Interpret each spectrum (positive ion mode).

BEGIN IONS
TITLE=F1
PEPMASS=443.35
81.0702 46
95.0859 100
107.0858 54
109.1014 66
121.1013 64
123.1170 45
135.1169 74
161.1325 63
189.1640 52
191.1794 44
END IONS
Small ions: 161.1325 C12H17+, 123.1170 C9H15+, 109.1014 C8H13+, 107.0858 C8H11+, 95.0859 C7H11+, 81.0702 C6H9+. No confident formula. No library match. RT = 320 s

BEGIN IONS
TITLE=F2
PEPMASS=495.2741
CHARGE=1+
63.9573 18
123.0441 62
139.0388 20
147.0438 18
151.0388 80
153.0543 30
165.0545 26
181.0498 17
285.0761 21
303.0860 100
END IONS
Small ions: 139.0388 C7H7O3+, 123.0441 C7H7O2+. No confident formula. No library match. RT = 316 s

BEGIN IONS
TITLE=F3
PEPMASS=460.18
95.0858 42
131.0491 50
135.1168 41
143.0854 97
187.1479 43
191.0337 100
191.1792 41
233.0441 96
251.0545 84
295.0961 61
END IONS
Small ions: 143.0854 C11H11+, 95.0858 C7H11+. No confident formula. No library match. RT = 317 s

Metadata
Organism: Euphorbiaceae
Mass spectrometer: Q-Exactive Plus
Preparation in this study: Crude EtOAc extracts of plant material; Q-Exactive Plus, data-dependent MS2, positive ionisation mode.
Material: plant crude extract
Method: Q-Exactive Plus, ddMS2, positive mode
Setting: New Caledonia
Extract: ethyl acetate
Data set: New Caledonian Euphorbiaceae part1
